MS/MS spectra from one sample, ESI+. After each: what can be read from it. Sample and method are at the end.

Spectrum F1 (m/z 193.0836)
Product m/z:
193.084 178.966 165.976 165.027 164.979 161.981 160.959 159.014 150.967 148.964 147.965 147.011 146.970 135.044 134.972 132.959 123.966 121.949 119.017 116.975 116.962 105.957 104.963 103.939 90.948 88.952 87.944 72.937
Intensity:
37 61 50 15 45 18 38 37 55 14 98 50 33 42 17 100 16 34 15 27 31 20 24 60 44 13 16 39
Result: Ion formula probably C9H14NaO3+. Another ion of the same compound would help confirm this. Some main peaks are unassigned, so the spectrum may be mixed. Elutes at 548 s.

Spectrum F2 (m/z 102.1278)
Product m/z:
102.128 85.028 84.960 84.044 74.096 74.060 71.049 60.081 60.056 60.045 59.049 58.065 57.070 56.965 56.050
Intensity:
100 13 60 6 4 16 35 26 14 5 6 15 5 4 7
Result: Ion C6H16N+, likely [M+H]+ of C6H15N; structure open. Elutes at 547 s.

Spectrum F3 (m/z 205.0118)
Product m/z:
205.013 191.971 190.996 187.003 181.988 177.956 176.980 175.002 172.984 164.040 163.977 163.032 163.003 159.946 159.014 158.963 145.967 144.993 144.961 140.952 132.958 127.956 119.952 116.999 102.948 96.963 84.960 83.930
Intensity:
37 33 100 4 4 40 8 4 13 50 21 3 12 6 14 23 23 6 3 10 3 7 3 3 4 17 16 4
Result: Reads as inorganic or metal-containing ion. (p = 0.80). Elutes at 550 s.

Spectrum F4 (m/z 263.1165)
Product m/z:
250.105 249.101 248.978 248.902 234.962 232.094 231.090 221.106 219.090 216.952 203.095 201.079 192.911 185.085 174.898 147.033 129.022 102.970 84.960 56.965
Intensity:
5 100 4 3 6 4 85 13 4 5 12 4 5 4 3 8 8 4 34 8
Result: Probably not a sample metabolite as such: calcium adduct ion, CaC10H23O5+. (p = 0.57). Elutes at 547 s.

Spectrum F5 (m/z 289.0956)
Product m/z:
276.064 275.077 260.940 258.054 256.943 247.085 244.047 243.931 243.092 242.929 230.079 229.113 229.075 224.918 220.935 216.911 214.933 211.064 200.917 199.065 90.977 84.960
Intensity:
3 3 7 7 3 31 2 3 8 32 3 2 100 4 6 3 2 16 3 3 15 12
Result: Mass differences fit C2H2O to 247.085, C2H4O2 to 229.075. Elutes at 550 s.

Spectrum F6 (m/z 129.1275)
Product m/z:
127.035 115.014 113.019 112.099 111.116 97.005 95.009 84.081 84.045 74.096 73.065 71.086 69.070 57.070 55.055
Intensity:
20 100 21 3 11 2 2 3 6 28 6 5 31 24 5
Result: Ion C8H17O+, likely [M+H]+ of C8H16O; structure open. Some main peaks are unassigned, so the spectrum may be mixed. Elutes at 547 s.

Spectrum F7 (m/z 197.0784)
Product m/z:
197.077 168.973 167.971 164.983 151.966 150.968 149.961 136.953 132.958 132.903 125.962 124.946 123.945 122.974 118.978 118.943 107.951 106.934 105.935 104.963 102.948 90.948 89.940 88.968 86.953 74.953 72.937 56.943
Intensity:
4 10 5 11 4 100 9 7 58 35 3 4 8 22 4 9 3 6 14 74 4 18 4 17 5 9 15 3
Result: Reads as inorganic or metal-containing ion. (p = 0.80). Elutes at 549 s.

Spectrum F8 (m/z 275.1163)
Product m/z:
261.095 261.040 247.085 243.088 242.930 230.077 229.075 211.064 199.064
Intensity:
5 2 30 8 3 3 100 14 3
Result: Reads as metal adduct ion. (p = 0.67). Elutes at 550 s.

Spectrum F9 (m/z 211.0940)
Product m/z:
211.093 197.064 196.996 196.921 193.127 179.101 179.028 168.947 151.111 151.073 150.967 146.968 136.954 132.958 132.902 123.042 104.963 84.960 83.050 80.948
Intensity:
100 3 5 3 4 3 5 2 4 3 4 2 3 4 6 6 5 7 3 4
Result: Reads as inorganic or metal-containing ion. A better scan would help confirm this. (p = 0.78). Elutes at 551 s.

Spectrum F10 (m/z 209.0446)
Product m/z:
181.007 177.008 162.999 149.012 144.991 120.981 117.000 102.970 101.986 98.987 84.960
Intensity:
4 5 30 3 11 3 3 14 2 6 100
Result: Probably not a sample metabolite as such: calcium adduct ion, CaC5H12N3O2Na+. (p = 0.66). Elutes at 547 s.

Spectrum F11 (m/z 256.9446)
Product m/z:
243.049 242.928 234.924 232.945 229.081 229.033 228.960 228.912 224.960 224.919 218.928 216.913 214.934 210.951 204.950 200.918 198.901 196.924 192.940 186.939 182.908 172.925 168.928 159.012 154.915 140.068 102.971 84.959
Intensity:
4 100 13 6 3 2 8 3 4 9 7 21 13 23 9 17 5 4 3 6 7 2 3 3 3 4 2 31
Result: Reads as inorganic or metal-containing ion. (p = 0.80). Elutes at 546 s.

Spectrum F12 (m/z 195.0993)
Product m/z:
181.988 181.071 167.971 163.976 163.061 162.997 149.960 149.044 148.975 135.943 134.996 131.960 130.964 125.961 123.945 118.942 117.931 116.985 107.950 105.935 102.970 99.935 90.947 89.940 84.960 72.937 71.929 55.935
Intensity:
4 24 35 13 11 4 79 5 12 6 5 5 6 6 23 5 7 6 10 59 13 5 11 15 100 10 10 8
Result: Reads as inorganic or metal-containing ion. (p = 0.80). Elutes at 547 s.

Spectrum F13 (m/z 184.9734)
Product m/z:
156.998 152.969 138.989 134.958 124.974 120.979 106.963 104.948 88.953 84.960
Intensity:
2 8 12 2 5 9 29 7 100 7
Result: Reads as inorganic or metal-containing ion. (p = 0.80). Elutes at 548 s.

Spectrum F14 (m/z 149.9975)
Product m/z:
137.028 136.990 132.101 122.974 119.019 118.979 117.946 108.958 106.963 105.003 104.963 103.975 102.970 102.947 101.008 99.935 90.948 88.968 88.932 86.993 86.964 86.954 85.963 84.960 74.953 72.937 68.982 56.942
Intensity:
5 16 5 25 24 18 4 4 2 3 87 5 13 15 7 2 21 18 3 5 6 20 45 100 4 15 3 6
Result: Reads as inorganic or metal-containing ion. (p = 0.80). Elutes at 545 s.

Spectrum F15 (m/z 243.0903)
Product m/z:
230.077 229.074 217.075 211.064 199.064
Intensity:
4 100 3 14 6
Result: Reads as metal adduct ion. (p = 0.89). Elutes at 550 s.

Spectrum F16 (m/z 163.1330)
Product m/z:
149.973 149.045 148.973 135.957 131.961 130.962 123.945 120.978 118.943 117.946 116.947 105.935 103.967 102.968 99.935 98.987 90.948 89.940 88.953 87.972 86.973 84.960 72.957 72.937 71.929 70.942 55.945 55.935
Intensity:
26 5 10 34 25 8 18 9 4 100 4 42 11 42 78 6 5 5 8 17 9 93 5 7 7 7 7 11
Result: Reads as inorganic or metal-containing ion. (p = 0.80). Elutes at 550 s.

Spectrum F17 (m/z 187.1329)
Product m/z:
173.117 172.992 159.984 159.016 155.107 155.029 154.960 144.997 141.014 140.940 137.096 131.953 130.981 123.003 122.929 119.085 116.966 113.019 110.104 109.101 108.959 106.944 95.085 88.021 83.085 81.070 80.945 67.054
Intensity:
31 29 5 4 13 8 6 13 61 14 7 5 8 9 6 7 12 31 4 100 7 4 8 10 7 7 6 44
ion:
[C9H17O3+ (CH2 lost)] - - - [C9H15O2+ (CH4O lost)] - - - - - [C9H13O+ (CH6O2 lost)] - - - - [C9H11+ (CH8O3 lost)] - - - [C8H13+ (C2H6O3 lost)] - - [C7H11+ (C3H8O3 lost)] - [C6H11+] [C6H9+] - [C5H7+]
Result: Ion C10H19O3+, likely [M+H]+ of C10H18O3; structure open. (p = 0.87). Elutes at 549 s.
Ranked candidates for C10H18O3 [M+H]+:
Methyl 9-oxononanoate, COC(=O)CCCCCCCC=O 0.11
methyl 8-oxononanoate, COC(=O)CCCCCCC(C)=O 0.05
none of these 0.84

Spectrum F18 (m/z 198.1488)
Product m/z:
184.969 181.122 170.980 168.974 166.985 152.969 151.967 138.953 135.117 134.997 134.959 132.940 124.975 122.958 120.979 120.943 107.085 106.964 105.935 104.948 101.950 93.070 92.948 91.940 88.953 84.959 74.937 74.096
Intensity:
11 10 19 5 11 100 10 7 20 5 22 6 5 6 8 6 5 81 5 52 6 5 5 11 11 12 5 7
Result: Ion formula probably C11H20NO2+. The call may need more than this one scan. Some main peaks are unassigned, so the spectrum may be mixed. Elutes at 548 s.

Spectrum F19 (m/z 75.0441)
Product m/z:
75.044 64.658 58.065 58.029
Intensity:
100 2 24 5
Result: Ion C3H7O2+, likely [M+H]+ of C3H6O2; structure open. Elutes at 545 s.

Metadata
Source: Mus musculus
Mass spectrometer: Q Exactive HF
Material: pancreatic islets
Data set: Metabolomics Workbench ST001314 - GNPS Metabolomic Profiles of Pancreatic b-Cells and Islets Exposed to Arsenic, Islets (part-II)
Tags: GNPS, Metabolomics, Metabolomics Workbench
